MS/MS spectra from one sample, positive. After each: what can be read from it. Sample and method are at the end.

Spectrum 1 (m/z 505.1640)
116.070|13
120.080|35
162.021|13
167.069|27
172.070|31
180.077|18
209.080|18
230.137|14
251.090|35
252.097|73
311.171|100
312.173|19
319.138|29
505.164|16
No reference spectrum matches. Formula: undetermined. By mass alone: 116.070 C5H10NO2+. Retention time: 187 s.

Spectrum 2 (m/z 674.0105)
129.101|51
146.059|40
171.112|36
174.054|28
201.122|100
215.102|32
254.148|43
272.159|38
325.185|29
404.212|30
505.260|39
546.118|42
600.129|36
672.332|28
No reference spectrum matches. Formula: undetermined. Retention time: 185 s.

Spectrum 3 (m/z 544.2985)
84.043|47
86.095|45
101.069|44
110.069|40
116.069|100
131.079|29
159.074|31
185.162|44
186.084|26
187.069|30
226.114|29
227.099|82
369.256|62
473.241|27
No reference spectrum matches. Formula: undetermined. By mass alone: 116.069 C5H10NO2+, 101.069 C4H9N2O+, 86.095 C5H12N+. Retention time: 189 s.

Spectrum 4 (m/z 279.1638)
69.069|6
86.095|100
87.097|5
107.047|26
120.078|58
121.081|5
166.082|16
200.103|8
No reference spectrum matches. Formula: undetermined. By mass alone: 86.095 C5H12N+, 69.069 C5H9+. Retention time: 189 s.

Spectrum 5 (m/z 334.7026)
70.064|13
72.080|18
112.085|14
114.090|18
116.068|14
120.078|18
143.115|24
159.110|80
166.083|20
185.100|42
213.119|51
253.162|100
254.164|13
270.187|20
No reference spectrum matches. Formula: undetermined. By mass alone: 72.080 C4H10N+, 70.064 C4H8N+. Retention time: 188 s.

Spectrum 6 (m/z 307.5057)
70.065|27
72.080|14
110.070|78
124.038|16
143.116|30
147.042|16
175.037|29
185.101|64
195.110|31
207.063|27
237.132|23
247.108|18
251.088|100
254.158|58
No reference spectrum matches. Formula: undetermined. By mass alone: 72.080 C4H10N+, 70.065 C4H8N+. Retention time: 193 s.

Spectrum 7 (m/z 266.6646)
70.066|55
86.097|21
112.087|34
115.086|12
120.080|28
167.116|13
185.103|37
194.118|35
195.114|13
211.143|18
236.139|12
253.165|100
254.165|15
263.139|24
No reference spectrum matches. Formula: undetermined. Retention time: 194 s.

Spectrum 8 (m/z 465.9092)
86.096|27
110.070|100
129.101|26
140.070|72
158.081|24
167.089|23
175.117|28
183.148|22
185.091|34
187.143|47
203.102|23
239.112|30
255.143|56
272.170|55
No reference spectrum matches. Formula: undetermined. By mass alone: 86.096 C5H12N+. Retention time: 186 s.

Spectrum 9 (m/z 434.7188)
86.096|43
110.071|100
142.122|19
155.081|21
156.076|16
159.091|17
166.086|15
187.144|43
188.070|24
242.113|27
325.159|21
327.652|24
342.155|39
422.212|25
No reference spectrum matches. Formula: undetermined. By mass alone: 86.096 C5H12N+. Retention time: 202 s.

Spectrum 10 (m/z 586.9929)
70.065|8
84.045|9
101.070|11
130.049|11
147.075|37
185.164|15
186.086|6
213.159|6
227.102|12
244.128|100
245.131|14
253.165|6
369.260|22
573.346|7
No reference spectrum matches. Formula: undetermined. By mass alone: 101.070 C4H9N2O+, 70.065 C4H8N+. Retention time: 184 s.

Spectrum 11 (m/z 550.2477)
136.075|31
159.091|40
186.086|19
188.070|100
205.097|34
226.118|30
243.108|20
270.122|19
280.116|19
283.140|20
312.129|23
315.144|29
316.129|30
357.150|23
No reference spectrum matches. Formula: undetermined. Retention time: 183 s.

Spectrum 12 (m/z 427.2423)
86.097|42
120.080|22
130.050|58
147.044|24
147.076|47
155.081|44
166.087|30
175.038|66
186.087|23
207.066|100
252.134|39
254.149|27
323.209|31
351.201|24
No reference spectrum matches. Formula: undetermined. By mass alone: 86.097 C5H12N+. Retention time: 201 s.

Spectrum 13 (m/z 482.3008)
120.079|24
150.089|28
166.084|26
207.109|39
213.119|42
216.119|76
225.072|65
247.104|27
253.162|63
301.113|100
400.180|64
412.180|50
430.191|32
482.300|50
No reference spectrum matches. Formula: undetermined. Retention time: 188 s.

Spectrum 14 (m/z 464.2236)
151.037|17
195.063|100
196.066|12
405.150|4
Tentative composition C24H34NO8+. Retention time: 193 s.
Annotated peaks: m/z 151.037 C8H7O3+; m/z 195.063 C10H11O4+; m/z 405.150 C21H25O8+ (loss of C3H9N)

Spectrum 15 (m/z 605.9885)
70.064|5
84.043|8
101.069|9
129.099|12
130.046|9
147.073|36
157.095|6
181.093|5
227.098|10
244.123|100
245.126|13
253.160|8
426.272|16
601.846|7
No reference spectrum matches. Formula: undetermined. By mass alone: 70.064 C4H8N+. Retention time: 189 s.

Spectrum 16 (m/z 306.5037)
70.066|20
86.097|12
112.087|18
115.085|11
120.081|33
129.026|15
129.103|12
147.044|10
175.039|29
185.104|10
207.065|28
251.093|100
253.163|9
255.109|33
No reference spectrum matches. Formula: undetermined. By mass alone: 86.097 C5H12N+, 70.066 C4H8N+. Retention time: 197 s.

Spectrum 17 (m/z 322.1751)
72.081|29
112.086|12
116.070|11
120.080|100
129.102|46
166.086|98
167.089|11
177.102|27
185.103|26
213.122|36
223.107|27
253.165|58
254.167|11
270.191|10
Tentative composition C16H24N3O4+. Retention time: 183 s.
Annotated peaks: m/z 72.081 C4H10N+; m/z 112.086 C5H10N3+; m/z 116.070 C5H10NO2+; m/z 120.080 C8H10N+; m/z 129.102 C6H13N2O+ (loss of C10H11NO3); m/z 166.086 C9H12NO2+ (loss of C7H12N2O2); m/z 177.102 C10H13N2O+ (loss of C6H11NO3); m/z 213.122 C10H17N2O3+ (loss of C6H7NO); m/z 223.107 C11H15N2O3+ (loss of C5H9NO)

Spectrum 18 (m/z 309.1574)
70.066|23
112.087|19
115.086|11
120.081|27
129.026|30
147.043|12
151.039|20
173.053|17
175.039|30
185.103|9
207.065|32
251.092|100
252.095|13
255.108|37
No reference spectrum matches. Formula: undetermined. By mass alone: 115.086 C5H11N2O+, 70.066 C4H8N+. Retention time: 196 s.

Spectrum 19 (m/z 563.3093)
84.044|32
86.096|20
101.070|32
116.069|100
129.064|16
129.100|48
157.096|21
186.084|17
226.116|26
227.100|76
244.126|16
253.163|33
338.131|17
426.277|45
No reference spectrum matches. Formula: undetermined. By mass alone: 116.069 C5H10NO2+, 101.070 C4H9N2O+, 86.096 C5H12N+. Retention time: 192 s.

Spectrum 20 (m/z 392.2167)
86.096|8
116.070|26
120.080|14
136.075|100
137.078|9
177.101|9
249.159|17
[M+H]+ of C20H29N3O5; a weak lead is Ile-Tyr-Pro, CCC(C)C(N)C(=O)NC(Cc1ccc(O)cc1)C(=O)N1CCCC1C(=O)O or something close to it. Retention time: 184 s.
Ranked candidates for C20H29N3O5 [M+H]+: Leu-Tyr-Pro, CC(C)CC(N)C(=O)NC(Cc1ccc(O)cc1)C(=O)N1CCCC1C(=O)O (6%); Ile-Tyr-Pro, CCC(C)C(N)C(=O)NC(Cc1ccc(O)cc1)C(=O)N1CCCC1C(=O)O (4%); something else (90%)
Annotated peaks: m/z 86.096 C5H12N+; m/z 116.070 C5H10NO2+; m/z 120.080 C8H10N+; m/z 136.075 C8H10NO+; m/z 177.101 C10H13N2O+; m/z 249.159 C14H21N2O2+ (loss of C6H9NO3)

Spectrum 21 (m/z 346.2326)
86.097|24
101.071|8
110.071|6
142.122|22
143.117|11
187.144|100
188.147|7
[M+H]+ of C16H31N3O5; a weak lead is Thr-Leu-Ile, CCC(C)C(NC(=O)C(CC(C)C)NC(=O)C(N)C(C)O)C(=O)O or something close to it. Retention time: 195 s.
Ranked candidates for C16H31N3O5 [M+H]+: Thr-Ile-Leu, CCC(C)C(NC(=O)C(N)C(C)O)C(=O)NC(CC(C)C)C(=O)O (10%); Thr-Ile-Ile, CCC(C)C(NC(=O)C(NC(=O)C(N)C(C)O)C(C)CC)C(=O)O (8%); Thr-Leu-Ile, CCC(C)C(NC(=O)C(CC(C)C)NC(=O)C(N)C(C)O)C(=O)O (5%); Thr-Leu-Leu, CC(C)CC(NC(=O)C(CC(C)C)NC(=O)C(N)C(C)O)C(=O)O (4%); something else (73%)
Annotated peaks: m/z 86.097 C5H12N+; m/z 101.071 C4H9N2O+; m/z 110.071 C5H8N3+; m/z 142.122 C8H16NO+; m/z 143.117 C7H15N2O+; m/z 187.144 C9H19N2O2+ (loss of C7H13NO3)

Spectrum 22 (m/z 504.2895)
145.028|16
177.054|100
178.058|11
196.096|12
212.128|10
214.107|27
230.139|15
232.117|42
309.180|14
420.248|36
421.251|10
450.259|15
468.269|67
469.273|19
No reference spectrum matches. Formula: undetermined. Neutral losses: 2 H2O to 468.269, 3 H2O to 450.259. Retention time: 204 s.

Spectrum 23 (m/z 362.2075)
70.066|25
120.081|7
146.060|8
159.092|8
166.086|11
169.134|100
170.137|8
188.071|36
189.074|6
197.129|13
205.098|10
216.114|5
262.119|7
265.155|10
[M+H]+ of C19H27N3O4; a weak lead is Pro-Val-Phe, CC(C)C(NC(=O)C1CCCN1)C(=O)NC(Cc1ccccc1)C(=O)O or something close to it. Retention time: 197 s.
Ranked candidates for C19H27N3O4 [M+H]+: Pro-Val-Phe, CC(C)C(NC(=O)C1CCCN1)C(=O)NC(Cc1ccccc1)C(=O)O (40%); something else (60%)
Annotated peaks: m/z 70.066 C4H8N+; m/z 120.081 C8H10N+; m/z 146.060 C9H8NO+; m/z 159.092 C10H11N2+; m/z 166.086 C9H12NO2+ (loss of C10H16N2O2); m/z 169.134 C9H17N2O+ (loss of C10H11NO3); m/z 188.071 C11H10NO2+ (loss of C8H18N2O2); m/z 197.129 C10H17N2O2+ (loss of C9H11NO2); m/z 205.098 C11H13N2O2+ (loss of C8H15NO2); m/z 265.155 C14H21N2O3+ (loss of C5H7NO)

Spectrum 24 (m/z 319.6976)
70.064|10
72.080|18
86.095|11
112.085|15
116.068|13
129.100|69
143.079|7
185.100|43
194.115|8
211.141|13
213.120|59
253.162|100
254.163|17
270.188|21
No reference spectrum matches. Formula: undetermined. By mass alone: 116.068 C5H10NO2+, 86.095 C5H12N+, 72.080 C4H10N+, 70.064 C4H8N+. Retention time: 188 s.

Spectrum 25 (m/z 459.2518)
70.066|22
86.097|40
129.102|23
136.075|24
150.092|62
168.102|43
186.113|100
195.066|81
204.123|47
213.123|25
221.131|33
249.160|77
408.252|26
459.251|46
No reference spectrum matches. Formula: undetermined. By mass alone: 86.097 C5H12N+, 70.066 C4H8N+. Retention time: 198 s.

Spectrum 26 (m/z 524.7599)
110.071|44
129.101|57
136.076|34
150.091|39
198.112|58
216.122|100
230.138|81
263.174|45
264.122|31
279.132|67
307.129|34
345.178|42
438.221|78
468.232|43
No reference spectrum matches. Formula: undetermined. Retention time: 185 s.

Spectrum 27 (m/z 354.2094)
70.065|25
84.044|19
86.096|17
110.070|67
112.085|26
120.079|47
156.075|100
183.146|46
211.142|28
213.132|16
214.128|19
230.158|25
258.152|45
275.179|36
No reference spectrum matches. Formula: undetermined. By mass alone: 86.096 C5H12N+, 70.065 C4H8N+. Retention time: 193 s.

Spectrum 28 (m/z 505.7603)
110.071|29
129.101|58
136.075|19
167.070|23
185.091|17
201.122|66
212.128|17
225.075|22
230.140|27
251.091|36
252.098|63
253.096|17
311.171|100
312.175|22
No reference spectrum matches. Formula: undetermined. Retention time: 185 s.

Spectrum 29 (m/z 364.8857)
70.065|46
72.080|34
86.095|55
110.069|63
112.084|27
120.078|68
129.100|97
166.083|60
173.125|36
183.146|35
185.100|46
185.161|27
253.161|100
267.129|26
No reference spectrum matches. Formula: undetermined. By mass alone: 86.095 C5H12N+, 72.080 C4H10N+, 70.065 C4H8N+. Retention time: 191 s.

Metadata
Source given for the study: food metagenome
Mass spectrometer: maXis
Preparation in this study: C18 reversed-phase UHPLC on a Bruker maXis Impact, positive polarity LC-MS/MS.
Sample metadata: method: maXis Impact C18 RP-UHPLC positive mode; material: dijon mustard; setting: food
Study: GFOP CMI workshop test data
Tags: CMI workshop
